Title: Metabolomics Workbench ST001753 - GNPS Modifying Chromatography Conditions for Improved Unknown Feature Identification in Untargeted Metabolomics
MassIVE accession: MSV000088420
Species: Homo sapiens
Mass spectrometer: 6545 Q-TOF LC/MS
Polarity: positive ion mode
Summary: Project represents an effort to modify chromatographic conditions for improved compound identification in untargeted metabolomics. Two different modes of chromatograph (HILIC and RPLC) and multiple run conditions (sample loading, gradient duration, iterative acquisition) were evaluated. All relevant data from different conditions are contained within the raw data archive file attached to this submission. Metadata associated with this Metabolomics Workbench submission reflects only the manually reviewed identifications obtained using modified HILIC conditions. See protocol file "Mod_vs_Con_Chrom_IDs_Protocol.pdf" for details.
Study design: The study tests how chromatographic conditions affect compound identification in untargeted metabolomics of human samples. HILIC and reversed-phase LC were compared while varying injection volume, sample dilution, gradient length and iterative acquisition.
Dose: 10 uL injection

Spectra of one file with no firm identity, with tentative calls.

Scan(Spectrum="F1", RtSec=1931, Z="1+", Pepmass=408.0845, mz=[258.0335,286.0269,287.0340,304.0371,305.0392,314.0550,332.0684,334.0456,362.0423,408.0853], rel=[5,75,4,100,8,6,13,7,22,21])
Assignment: Tentatively CCOC(=O)c1c(COCC(=O)O)nc(C)c(C(=O)O)c1-c1ccccc1Cl (C19H18ClNO7, [M+H]+). Likely class: Benzene and substituted derivatives.
Possible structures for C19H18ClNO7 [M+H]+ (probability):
- CCOC(=O)c1c(COCC(=O)O)nc(C)c(C(=O)O)c1-c1ccccc1Cl 0.68
- CCOC(=O)c1c(C)nc(CO)c(C(=O)OCC(=O)O)c1-c1ccccc1Cl (in silico) 0.03
- not listed 0.29
Fragment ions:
- 408.0853 = C19H19ClNO7+ precursor
- 362.0423 = C17H13ClNO6+ (C2H6O lost)
- 332.0684 = C17H15ClNO4+ (C2H4O3 lost)
- 304.0371 = C15H11ClNO4+
- 286.0269 = C15H9ClNO3+

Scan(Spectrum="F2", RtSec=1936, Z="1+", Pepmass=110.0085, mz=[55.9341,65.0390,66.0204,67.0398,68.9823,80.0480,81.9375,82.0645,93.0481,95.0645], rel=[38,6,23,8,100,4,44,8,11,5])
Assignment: Likely inorganic or metal-containing ion.

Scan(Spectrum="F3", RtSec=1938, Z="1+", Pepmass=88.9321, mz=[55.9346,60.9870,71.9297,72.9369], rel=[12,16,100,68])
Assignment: Likely inorganic or metal-containing ion.

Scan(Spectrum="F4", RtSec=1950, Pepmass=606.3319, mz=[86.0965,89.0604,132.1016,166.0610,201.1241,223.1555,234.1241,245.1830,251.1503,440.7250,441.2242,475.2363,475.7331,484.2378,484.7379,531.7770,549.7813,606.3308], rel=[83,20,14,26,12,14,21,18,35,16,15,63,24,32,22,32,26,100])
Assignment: By mass alone: 132.1016 C6H14NO2+, 86.0965 C5H12N+.

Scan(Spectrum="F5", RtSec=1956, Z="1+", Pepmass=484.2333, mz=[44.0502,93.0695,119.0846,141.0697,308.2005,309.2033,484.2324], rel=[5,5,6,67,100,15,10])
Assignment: [M+H]+ of C27H33NO7; a weak lead is CN(CC=CC#CC(C)(C)COC1OC(C(=O)O)C(O)C(O)C1O)Cc1cccc2ccccc12 or something close to it.
Possible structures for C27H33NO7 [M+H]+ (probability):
- CN(CC=CC#CC(C)(C)COC1OC(C(=O)O)C(O)C(O)C1O)Cc1cccc2ccccc12 0.64
- not listed 0.36
Fragment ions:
- 484.2324 = C27H34NO7+ precursor
- 308.2005 = C21H26NO+
- 141.0697 = C11H9+
- 119.0846 = C9H11+
- 93.0695 = C7H9+
- 44.0502 = C2H6N+

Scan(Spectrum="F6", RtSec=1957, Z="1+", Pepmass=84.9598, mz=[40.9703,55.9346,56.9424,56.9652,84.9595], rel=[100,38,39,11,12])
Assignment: Likely inorganic or metal-containing ion.

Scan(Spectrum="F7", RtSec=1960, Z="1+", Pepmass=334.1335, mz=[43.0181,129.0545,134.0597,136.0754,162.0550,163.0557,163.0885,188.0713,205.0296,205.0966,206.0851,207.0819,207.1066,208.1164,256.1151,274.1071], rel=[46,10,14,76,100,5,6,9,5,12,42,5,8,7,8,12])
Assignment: By mass alone: 136.0754 C8H10NO+, 129.0545 C6H9O3+, 43.0181 C2H3O+.

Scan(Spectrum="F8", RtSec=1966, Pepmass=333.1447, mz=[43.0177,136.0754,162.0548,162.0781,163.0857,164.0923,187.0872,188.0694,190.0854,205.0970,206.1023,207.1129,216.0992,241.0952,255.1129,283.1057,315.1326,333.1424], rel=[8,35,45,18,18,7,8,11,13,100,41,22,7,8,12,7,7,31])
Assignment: Probably not a sample metabolite as such: calcium adduct ion, CaC11H25N4O5+.

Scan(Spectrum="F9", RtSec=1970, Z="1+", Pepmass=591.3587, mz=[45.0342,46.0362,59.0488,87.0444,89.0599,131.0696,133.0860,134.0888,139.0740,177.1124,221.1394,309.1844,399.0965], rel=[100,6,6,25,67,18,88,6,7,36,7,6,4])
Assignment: Tentatively HO-PEG13-OH, OCCOCCOCCOCCOCCOCCOCCOCCOCCOCCOCCOCCOCCO (C26H54O14, [M+H]+). Likely class: Organooxygen compounds.
Possible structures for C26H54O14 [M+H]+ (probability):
- HO-PEG13-OH, OCCOCCOCCOCCOCCOCCOCCOCCOCCOCCOCCOCCOCCO 0.51
- not listed 0.49
Fragment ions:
- 309.1844 = C21H25O2+
- 177.1124 = C8H17O4+
- 133.0860 = C6H13O3+
- 131.0696 = C6H11O3+
- 89.0599 = C4H9O2+
- 87.0444 = C4H7O2+
- 59.0488 = C3H7O+
- 45.0342 = C2H5O+

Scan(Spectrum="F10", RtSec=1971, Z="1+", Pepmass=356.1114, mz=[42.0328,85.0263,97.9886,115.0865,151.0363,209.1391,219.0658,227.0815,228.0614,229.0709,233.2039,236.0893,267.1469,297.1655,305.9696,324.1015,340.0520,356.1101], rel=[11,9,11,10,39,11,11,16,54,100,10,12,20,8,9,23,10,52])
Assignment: Ion formula probably C17H19NNaO6+.
Fragment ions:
- 356.1101 = C17H19NNaO6+ precursor
- 236.0893 = C10H15NNaO4+
- 229.0709 = C10H13O6+
- 219.0658 = C12H11O4+
- 151.0363 = C6H8NaO3+
- 85.0263 = C2H6NaO2+
- 42.0328 = C2H4N+

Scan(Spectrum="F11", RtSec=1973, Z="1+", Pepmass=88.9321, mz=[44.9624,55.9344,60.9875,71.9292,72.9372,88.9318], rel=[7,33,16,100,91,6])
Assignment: Likely inorganic or metal-containing ion.

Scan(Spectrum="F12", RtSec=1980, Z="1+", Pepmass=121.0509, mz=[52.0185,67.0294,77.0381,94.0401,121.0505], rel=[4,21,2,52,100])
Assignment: Likely Purine, c1ncc2nc[nH]c2n1 (C5H4N4, [M+H]+).
Possible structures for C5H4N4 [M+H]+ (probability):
- Purine, c1ncc2nc[nH]c2n1 0.85
- not listed 0.15
Fragment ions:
- 121.0505 = C5H5N4+ precursor
- 94.0401 = C4H4N3+ (HCN lost)
- 67.0294 = C3H3N2+ (C2H2N2 lost)
- 52.0185 = C3H2N+ (C2H3N3 lost)

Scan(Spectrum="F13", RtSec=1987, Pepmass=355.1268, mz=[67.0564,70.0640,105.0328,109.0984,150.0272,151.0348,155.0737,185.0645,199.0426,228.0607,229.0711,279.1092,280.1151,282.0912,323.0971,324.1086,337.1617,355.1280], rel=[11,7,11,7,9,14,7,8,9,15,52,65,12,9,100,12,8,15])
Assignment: Candidate ion formulas, none certain: C14H19N4O7+ 0.08.

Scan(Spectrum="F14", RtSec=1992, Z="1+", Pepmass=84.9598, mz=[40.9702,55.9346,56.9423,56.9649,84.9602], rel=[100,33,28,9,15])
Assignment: Likely inorganic or metal-containing ion.

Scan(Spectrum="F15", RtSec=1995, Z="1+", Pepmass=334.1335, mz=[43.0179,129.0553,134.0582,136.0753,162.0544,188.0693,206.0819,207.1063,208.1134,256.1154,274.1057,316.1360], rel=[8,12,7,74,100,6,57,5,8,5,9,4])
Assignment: By mass alone: 136.0753 C8H10NO+, 43.0179 C2H3O+.

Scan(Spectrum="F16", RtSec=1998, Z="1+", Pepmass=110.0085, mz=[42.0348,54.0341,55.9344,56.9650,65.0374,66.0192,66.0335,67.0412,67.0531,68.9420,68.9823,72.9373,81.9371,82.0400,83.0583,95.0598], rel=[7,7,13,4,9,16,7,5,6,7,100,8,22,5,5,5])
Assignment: Likely inorganic or metal-containing ion.

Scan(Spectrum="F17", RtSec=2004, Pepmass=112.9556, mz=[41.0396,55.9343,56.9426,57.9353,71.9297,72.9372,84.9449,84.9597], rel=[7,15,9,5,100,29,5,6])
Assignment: Likely inorganic or metal-containing ion.

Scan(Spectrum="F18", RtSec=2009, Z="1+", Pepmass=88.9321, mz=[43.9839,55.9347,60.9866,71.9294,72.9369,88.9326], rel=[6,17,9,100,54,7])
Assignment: Likely inorganic or metal-containing ion.

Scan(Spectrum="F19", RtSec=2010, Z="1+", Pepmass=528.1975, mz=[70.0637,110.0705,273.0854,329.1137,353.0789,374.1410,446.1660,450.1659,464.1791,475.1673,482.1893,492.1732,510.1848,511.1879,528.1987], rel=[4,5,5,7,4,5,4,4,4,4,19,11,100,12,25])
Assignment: Ion formula probably C26H30N3O9+.
Fragment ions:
- 528.1987 = C26H30N3O9+ precursor
- 510.1848 = C26H28N3O8+ (H2O lost)
- 450.1659 = C24H24N3O6+ (C2H6O3 lost)
- 353.0789 = C23H13O4+
- 329.1137 = C17H17N2O5+
- 110.0705 = C5H8N3+

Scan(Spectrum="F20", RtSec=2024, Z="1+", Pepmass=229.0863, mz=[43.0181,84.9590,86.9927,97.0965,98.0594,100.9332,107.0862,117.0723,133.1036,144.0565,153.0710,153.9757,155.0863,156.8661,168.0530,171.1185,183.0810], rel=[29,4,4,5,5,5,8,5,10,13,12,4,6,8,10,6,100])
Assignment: Likely formula C14H12O3 ([M+H]+, ion C14H13O3+).
Possible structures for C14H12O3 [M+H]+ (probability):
- Benzilic acid, O=C(O)C(O)(c1ccccc1)c1ccccc1 0.07
- 2-(2-hydroxy-5-phenylphenyl)acetic acid, O=C(O)Cc1cc(-c2ccccc2)ccc1O 0.03
- not listed 0.90
Fragment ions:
- 183.0810 = C13H11O+ (CH2O2 lost)
- 155.0863 = C12H11+ (C2H2O3 lost)
- 144.0565 = C10H8O+•
- 43.0181 = C2H3O+

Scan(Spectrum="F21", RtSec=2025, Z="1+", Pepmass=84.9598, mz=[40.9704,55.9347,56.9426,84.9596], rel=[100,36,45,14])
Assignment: Likely inorganic or metal-containing ion.

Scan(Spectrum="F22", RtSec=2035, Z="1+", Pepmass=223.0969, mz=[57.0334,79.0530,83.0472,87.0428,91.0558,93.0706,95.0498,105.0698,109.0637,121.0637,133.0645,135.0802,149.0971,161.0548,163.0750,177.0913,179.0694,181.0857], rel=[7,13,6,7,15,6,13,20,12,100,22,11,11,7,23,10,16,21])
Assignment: Likely formula C12H14O4 ([M+H]+, ion C12H15O4+).
Fragment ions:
- 181.0857 = C10H13O3+ (C2H2O lost)
- 179.0694 = C10H11O3+ (C2H4O lost)
- 177.0913 = C11H13O2+ (CH2O2 lost)
- 163.0750 = C10H11O2+ (C2H4O2 lost)
- 135.0802 = C9H11O+ (C3H4O3 lost)
- 133.0645 = C9H9O+ (C3H6O3 lost)
- 121.0637 = C8H9O+
- 109.0637 = C7H9O+
- 105.0698 = C8H9+
- 95.0498 = C6H7O+
- 93.0706 = C7H9+
- 57.0334 = C3H5O+

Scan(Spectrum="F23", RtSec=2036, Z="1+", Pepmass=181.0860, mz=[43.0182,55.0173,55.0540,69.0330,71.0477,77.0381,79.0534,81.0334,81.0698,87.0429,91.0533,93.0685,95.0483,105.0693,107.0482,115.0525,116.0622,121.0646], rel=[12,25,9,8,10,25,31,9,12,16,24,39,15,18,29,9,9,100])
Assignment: Likely formula C10H12O3 ([M+H]+, ion C10H13O3+).
Fragment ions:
- 121.0646 = C8H9O+ (C2H4O2 lost)
- 107.0482 = C7H7O+ (C3H6O2 lost)
- 105.0693 = C8H9+ (C2H4O3 lost)
- 95.0483 = C6H7O+ (C4H6O2 lost)
- 91.0533 = C7H7+ (C3H6O3 lost)
- 81.0698 = C6H9+
- 81.0334 = C5H5O+
- 79.0534 = C6H7+
- 77.0381 = C6H5+
- 69.0330 = C4H5O+
- 55.0540 = C4H7+
- 55.0173 = C3H3O+
- 43.0182 = C2H3O+

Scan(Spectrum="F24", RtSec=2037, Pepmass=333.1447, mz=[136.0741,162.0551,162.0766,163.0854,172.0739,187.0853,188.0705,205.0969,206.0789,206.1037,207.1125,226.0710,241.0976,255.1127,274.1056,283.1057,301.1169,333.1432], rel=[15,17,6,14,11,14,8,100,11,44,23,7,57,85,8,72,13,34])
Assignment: Ion formula probably C17H21N2O5+.
Fragment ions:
- 333.1432 = C17H21N2O5+ precursor
- 301.1169 = C16H17N2O4+ (CH4O lost)
- 255.1127 = C15H15N2O2+ (C2H6O3 lost)
- 241.0976 = C14H13N2O2+ (C3H8O3 lost)
- 226.0710 = C10H12NO5+
- 207.1125 = C11H15N2O2+
- 205.0969 = C11H13N2O2+
- 188.0705 = C11H10NO2+
- 163.0854 = C9H11N2O+
- 162.0766 = C6H12NO4+
- 162.0551 = C9H8NO2+

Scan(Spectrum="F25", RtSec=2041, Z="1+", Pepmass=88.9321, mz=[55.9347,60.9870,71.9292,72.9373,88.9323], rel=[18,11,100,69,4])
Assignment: Likely inorganic or metal-containing ion.
